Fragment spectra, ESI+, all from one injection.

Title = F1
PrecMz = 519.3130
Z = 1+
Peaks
m/z 447.2921: 57 (C21H44NaO8+)
m/z 448.2958: 6
m/z 519.3135: 100 (precursor)
END
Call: Likely formula C24H48O10 ([M+Na]+, ion C24H48NaO10+). Class: Carboxylic acids and derivatives. (p = 0.83). Elutes at 4.9 min.
Possible structures for C24H48O10 [M+Na]+ (probability): CC(O)COC(C)COC(C)COC(C)COC(C)COC(C)COC(C)COCCC(=O)O (0.22); CC(O)COC(C)COC(C)COC(C)COC(C)COC(C)COC(C)COC(C)C(=O)O (in silico) (0.04); CCCCCCCOCCOCCOCCOCCOCCOCCOCCOCCC(=O)O (0.03); CC(CO)OCC(C)OCC(C)OCC(C)OCC(C)OCC(C)OCC(C)OCCC(=O)O (in silico) (0.03); other (0.68)

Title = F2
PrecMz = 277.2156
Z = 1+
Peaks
m/z 67.0543: 19 (C5H7+)
m/z 79.0542: 18 (C6H7+)
m/z 81.0698: 33 (C6H9+)
m/z 93.0698: 43 (C7H9+)
m/z 95.0854: 29 (C7H11+)
m/z 105.0698: 19 (C8H9+)
m/z 107.0854: 35 (C8H11+)
m/z 109.1011: 23 (C8H13+)
m/z 111.0803: 20 (C7H11O+)
m/z 119.0854: 18 (C9H11+)
m/z 121.1010: 31 (C9H13+)
m/z 133.1011: 19 (C10H13+)
m/z 135.1167: 32 (C10H15+)
m/z 147.1167: 19 (C11H15+)
m/z 149.1323: 20 (C11H17+)
m/z 191.1066: 22 (C12H15O2+)
m/z 259.1704: 45
m/z 277.2161: 100 (precursor)
END
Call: Composition C18H29O2+; not identified further. (p = 1.00). Elutes at 4.9 min.

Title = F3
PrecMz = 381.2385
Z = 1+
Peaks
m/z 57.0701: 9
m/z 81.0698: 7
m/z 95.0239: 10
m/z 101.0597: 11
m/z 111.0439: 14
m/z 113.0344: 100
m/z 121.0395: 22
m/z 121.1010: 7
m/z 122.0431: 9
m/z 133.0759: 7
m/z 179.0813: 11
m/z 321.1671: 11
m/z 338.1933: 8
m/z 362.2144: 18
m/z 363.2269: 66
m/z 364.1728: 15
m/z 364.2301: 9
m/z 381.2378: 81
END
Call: Precursor loses H2O to 363.2269. Ranked ion formulas (unconfirmed): C20H33N2O5+ (score 0.83, explains 70%). The first would be C20H32N2O5 as [M+H]+. If C20H33N2O5+: fragment formulas: 363.2269 C20H31N2O4+, 179.0813 C9H11N2O2+, 133.0759 C8H9N2+, 121.1010 C9H13+, 121.0395 C6H5N2O+, 113.0344 C4H5N2O2+, 111.0439 C6H7O2+, 101.0597 C5H9O2+, 95.0239 C4H3N2O+, 81.0698 C6H9+, 57.0701 C4H9+. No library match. Elutes at 4.8 min.

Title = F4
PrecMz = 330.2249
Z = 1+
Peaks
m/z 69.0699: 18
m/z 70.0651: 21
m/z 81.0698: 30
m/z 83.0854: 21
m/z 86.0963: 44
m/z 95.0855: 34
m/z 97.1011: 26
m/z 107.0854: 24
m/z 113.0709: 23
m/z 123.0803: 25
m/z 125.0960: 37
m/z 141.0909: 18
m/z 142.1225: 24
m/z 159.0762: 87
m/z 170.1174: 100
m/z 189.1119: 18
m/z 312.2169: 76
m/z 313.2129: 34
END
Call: Fragments with one fitting formula: 125.0960 C8H13O+, 123.0803 C8H11O+, 113.0709 C5H9N2O+, 107.0854 C8H11+, 97.1011 C7H13+, 95.0855 C7H11+, 86.0963 C5H12N+, 83.0854 C6H11+, 81.0698 C6H9+, 70.0651 C4H8N+, 69.0699 C5H9+. No formula scored well. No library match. Elutes at 4.7 min.

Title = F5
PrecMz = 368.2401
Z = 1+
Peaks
m/z 67.0543: 12 (C5H7+)
m/z 69.0699: 9 (C5H9+)
m/z 70.0651: 30 (C4H8N+)
m/z 81.0699: 20 (C6H9+)
m/z 93.0698: 13 (C7H9+)
m/z 95.0491: 9 (C6H7O+)
m/z 95.0854: 21 (C7H11+)
m/z 107.0854: 12 (C8H11+)
m/z 109.1012: 15 (C8H13+)
m/z 111.0804: 12 (C7H11O+)
m/z 119.0854: 9 (C9H11+)
m/z 121.1011: 12 (C9H13+)
m/z 133.1011: 10 (C10H13+)
m/z 180.1017: 22 (C10H14NO2+)
m/z 277.2163: 16 (C18H29O2+)
m/z 350.2338: 14
m/z 351.2253: 9
m/z 368.2415: 100 (precursor)
END
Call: Best ion formula, uncertain: C18H35NNaO5+. Another ion of the same compound would help confirm this. (p = 0.86). Elutes at 4.9 min.

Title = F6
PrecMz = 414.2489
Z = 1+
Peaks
m/z 70.0652: 100 (C4H8N+)
m/z 81.0699: 9 (C6H9+)
m/z 95.0854: 9 (C7H11+)
m/z 97.1012: 6 (C7H13+)
m/z 101.0597: 6 (C5H9O2+)
m/z 109.1011: 7 (C8H13+)
m/z 111.0440: 8 (C6H7O2+)
m/z 116.0705: 33 (C5H10NO2+)
m/z 125.0960: 6 (C8H13O+)
m/z 129.0546: 6 (C6H9O3+)
m/z 198.1124: 15 (C10H16NO3+)
m/z 226.1073: 13 (C11H16NO4+)
m/z 286.2012: 8 (C15H28NO4+)
m/z 310.2737: 82
m/z 311.2771: 24
m/z 312.2887: 21
m/z 368.2427: 16 (C20H34NO5+)
m/z 414.2473: 9 (precursor)
END
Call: Best ion formula, uncertain: C21H36NO7+. (p = 0.57). Elutes at 4.9 min.

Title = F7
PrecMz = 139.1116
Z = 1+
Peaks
m/z 55.0181: 3
m/z 55.0545: 6 (C4H7+)
m/z 67.0543: 5 (C5H7+)
m/z 69.0699: 15 (C5H9+)
m/z 79.0542: 7 (C6H7+)
m/z 81.0699: 15 (C6H9+)
m/z 83.0490: 10 (C5H7O+)
m/z 93.0698: 24 (C7H9+)
m/z 95.0491: 13 (C6H7O+)
m/z 95.0600: 3
m/z 95.0854: 19 (C7H11+)
m/z 97.0648: 17 (C6H9O+)
m/z 111.0804: 7 (C7H11O+)
m/z 121.0395: 100
m/z 121.0640: 4
m/z 121.1011: 19 (C9H13+)
m/z 122.0430: 6
m/z 139.1117: 61 (precursor)
END
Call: Composition C9H15O+; not identified further. (p = 1.00). Elutes at 4.7 min.

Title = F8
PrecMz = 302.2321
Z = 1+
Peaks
m/z 67.0543: 11 (C5H7+)
m/z 69.0699: 19 (C5H9+)
m/z 76.0393: 100 (C2H6NO2+)
m/z 81.0698: 22 (C6H9+)
m/z 83.0854: 18 (C6H11+)
m/z 87.0440: 12 (C4H7O2+)
m/z 93.0699: 11 (C7H9+)
m/z 95.0854: 29 (C7H11+)
m/z 106.0498: 15 (C3H8NO3+)
m/z 107.0854: 11 (C8H11+)
m/z 109.1011: 17 (C8H13+)
m/z 115.0389: 19 (C5H7O3+)
m/z 121.1011: 15 (C9H13+)
m/z 135.1167: 21 (C10H15+)
m/z 153.1272: 22 (C10H17O+)
m/z 161.1323: 11 (C12H17+)
m/z 197.1533: 10 (C12H21O2+)
m/z 284.2214: 26 (C16H30NO3+)
END
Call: A weak lead: FA 14:0;O amide of glycine, C16H31NO4, [M+H]+. (p = 0.81). Elutes at 4.9 min.

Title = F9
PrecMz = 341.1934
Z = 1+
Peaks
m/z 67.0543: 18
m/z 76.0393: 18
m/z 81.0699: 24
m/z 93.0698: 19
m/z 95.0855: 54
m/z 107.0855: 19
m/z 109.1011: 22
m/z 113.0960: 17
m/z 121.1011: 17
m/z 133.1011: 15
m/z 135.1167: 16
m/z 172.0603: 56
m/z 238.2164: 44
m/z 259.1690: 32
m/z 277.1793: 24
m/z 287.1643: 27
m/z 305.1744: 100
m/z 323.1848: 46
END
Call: Fragments with one fitting formula: 135.1167 C10H15+, 133.1011 C10H13+, 121.1011 C9H13+, 113.0960 C7H13O+, 109.1011 C8H13+, 107.0855 C8H11+, 95.0855 C7H11+, 93.0698 C7H9+, 81.0699 C6H9+, 76.0393 C2H6NO2+, 67.0543 C5H7+. No formula scored well. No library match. Elutes at 4.8 min.

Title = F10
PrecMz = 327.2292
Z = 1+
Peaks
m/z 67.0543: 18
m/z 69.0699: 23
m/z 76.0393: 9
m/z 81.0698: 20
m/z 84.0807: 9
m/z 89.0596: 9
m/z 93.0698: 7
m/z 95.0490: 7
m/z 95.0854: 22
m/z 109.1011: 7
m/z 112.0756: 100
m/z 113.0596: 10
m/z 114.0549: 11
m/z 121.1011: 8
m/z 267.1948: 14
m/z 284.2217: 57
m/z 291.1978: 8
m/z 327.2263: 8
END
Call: Fragments with one fitting formula: 121.1011 C9H13+, 114.0549 C5H8NO2+, 113.0596 C6H9O2+, 112.0756 C6H10NO+, 109.1011 C8H13+, 95.0854 C7H11+, 95.0490 C6H7O+, 93.0698 C7H9+, 89.0596 C4H9O2+, 84.0807 C5H10N+, 81.0698 C6H9+, 76.0393 C2H6NO2+, 69.0699 C5H9+, 67.0543 C5H7+. No formula scored well. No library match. Elutes at 4.8 min.

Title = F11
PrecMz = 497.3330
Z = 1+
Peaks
m/z 57.0337: 3
m/z 59.0494: 97 (C3H7O+)
m/z 70.0652: 3
m/z 81.0698: 4 (C6H9+)
m/z 85.0647: 4
m/z 89.0596: 4
m/z 93.0698: 3
m/z 95.0854: 4 (C7H11+)
m/z 100.0756: 4
m/z 101.0597: 6 (C5H9O2+)
m/z 103.0753: 16 (C5H11O2+)
m/z 111.0440: 4
m/z 117.0909: 11 (C6H13O2+)
m/z 125.0959: 3
m/z 131.0702: 100 (C6H11O3+)
m/z 175.1313: 3
m/z 187.0965: 5 (C9H15O4+)
m/z 189.1125: 4
END
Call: Best ion formula, uncertain: C24H49O10+. This scan alone may not settle the call. (p = 0.84). Elutes at 4.9 min.
Possible structures for C24H48O10 [M+H]+ (probability): CC(O)COC(C)COC(C)COC(C)COC(C)COC(C)COC(C)COC(C)C(=O)O (in silico) (0.13); CC(O)COC(C)COC(C)COC(C)C(=O)OC(C)COC(C)COC(C)COC(C)CO (0.04); CC(O)COC(C)COC(C)COC(C)COC(C)COC(C)COC(C)COCCC(=O)O (0.03); other (0.80)

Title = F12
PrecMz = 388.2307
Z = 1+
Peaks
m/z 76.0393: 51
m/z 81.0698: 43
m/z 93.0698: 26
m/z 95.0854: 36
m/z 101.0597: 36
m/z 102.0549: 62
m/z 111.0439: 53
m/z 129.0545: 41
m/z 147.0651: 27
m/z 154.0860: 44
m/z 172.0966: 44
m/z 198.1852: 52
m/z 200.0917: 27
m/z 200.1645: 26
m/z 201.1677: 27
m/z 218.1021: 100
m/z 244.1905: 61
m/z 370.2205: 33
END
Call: Precursor loses H2O to 370.2205. Fragments with one fitting formula: 172.0966 C8H14NO3+, 154.0860 C8H12NO2+, 147.0651 C6H11O4+, 129.0545 C6H9O3+, 111.0439 C6H7O2+, 102.0549 C4H8NO2+, 101.0597 C5H9O2+, 95.0854 C7H11+, 93.0698 C7H9+, 81.0698 C6H9+, 76.0393 C2H6NO2+. Ranked ion formulas (unconfirmed): C17H35NNaO7+ (score 0.32, explains 96%). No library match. Elutes at 4.8 min.

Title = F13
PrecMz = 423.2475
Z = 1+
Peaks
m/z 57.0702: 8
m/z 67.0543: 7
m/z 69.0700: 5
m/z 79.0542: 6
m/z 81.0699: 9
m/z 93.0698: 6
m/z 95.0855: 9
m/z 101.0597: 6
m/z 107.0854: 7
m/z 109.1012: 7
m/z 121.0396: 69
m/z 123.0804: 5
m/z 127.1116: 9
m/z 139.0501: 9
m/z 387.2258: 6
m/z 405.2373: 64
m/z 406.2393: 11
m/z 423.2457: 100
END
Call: Precursor loses H2O to 405.2373. Ranked ion formulas (unconfirmed): C22H35N2O6+ (score 0.75, explains 91%). The first would be C22H34N2O6 as [M+H]+. If C22H35N2O6+: peaks explained: 405.2373 C22H33N2O5+, 139.0501 C6H7N2O2+, 127.1116 C8H15O+, 123.0804 C8H11O+, 121.0396 C6H5N2O+, 109.1012 C8H13+, 107.0854 C8H11+, 101.0597 C5H9O2+, 95.0855 C7H11+, 93.0698 C7H9+, 81.0699 C6H9+, 79.0542 C6H7+, 69.0700 C5H9+, 67.0543 C5H7+, 57.0702 C4H9+. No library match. Elutes at 4.8 min.

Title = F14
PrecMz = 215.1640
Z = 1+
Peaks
m/z 67.0543: 12 (C5H7+)
m/z 69.0699: 24 (C5H9+)
m/z 81.0698: 36 (C6H9+)
m/z 83.0854: 27 (C6H11+)
m/z 93.0698: 10 (C7H9+)
m/z 95.0854: 100 (C7H11+)
m/z 97.1011: 10 (C7H13+)
m/z 109.1011: 29 (C8H13+)
m/z 121.1011: 21 (C9H13+)
m/z 133.1011: 15 (C10H13+)
m/z 151.1480: 28 (C11H19+)
m/z 152.1067: 12
m/z 154.1224: 26
m/z 161.1323: 27 (C12H17+)
m/z 170.1174: 22
m/z 172.1330: 11
m/z 198.1123: 23
m/z 215.1635: 54 (precursor)
END
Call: Likely formula C12H22O3 ([M+H]+, ion C12H23O3+). (p = 0.85). Elutes at 4.9 min.

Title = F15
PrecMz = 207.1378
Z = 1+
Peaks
m/z 93.0699: 16 (C7H9+)
m/z 99.0440: 16 (C5H7O2+)
m/z 107.0854: 15 (C8H11+)
m/z 119.0491: 22 (C8H7O+)
m/z 119.0854: 15 (C9H11+)
m/z 123.0803: 19 (C8H11O+)
m/z 133.1011: 15 (C10H13+)
m/z 147.0440: 33
m/z 147.1167: 31 (C11H15+)
m/z 149.0960: 55 (C10H13O+)
m/z 151.0752: 23 (C9H11O2+)
m/z 161.1324: 43 (C12H17+)
m/z 164.0466: 30
m/z 171.1167: 18 (C13H15+)
m/z 179.0701: 48
m/z 189.1273: 77 (C13H17O+)
m/z 192.0416: 16
m/z 207.1375: 100 (precursor)
END
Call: Likely formula C13H18O2 ([M+H]+, ion C13H19O2+). (p = 0.76). Elutes at 4.8 min.
Possible structures for C13H18O2 [M+H]+ (probability): 4-Oxo-b-ionone, CC(=O)C=CC1=C(C)C(=O)CCC1(C)C (0.07); CC1=CCC2(O1)C(C)=CC(=O)CC2(C)C (0.06); 3,5,5-trimethyl-4-[(E)-3-oxobut-1-enyl]cyclohex-3-en-1-one, CC(=O)C=CC1=C(C)CC(=O)CC1(C)C (0.05); other (0.82)

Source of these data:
Source given for the study: built environment
MS platform: Q Exactive
Sample metadata: method: C18 positive ESI Q Exactive Plus; material: metal surface swab; extract: 50% ethanol; setting: research building; surface location: door_handle_lab
Title: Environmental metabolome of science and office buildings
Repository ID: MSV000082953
